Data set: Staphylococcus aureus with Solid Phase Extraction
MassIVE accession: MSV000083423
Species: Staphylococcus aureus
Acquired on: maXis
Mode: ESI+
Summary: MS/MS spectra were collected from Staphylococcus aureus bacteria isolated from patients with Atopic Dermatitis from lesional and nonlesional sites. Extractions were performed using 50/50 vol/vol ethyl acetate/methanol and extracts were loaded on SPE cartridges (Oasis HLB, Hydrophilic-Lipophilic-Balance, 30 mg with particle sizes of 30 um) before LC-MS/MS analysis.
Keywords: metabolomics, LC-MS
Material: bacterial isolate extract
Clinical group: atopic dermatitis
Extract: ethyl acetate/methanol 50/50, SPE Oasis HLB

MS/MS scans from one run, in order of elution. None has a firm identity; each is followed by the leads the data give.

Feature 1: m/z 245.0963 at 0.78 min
[145.9531,3] / [164.9672,2] / [181.0967,100] C9H13N2O2+ (loss of CH4OS) / [182.1024,28] / [205.0281,12] / [227.0820,9] C10H15N2O2S+ (loss of H2O) / [245.0942,55] C10H17N2O3S+ precursor
Call: Likely formula C10H16N2O3S ([M+H]+, ion C10H17N2O3S+).

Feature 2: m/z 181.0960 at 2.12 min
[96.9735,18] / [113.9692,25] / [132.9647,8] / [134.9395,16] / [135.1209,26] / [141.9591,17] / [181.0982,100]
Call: Ion formula probably C9H13N2O2+. May be an in-source fragment. Some main peaks are unassigned, so the spectrum may be mixed.

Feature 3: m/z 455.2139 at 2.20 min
[110.0556,16] / [169.1342,15] C9H17N2O+ / [181.0986,15] C14H13+ / [209.0159,16] / [215.1412,100] C15H19O+ / [216.1434,24] / [248.1331,16] / [338.1370,15] / [372.0951,17] / [373.1839,13]
Call: The ion is C20H31N4O8+. A better scan would help confirm this.
Chance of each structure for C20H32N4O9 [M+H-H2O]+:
CC(C)C(NC(=O)C1CCCN1C(=O)C(CCC(=O)O)NC(=O)C(N)CCC(=O)O)C(=O)O (in silico), p=0.17
not listed, p=0.83
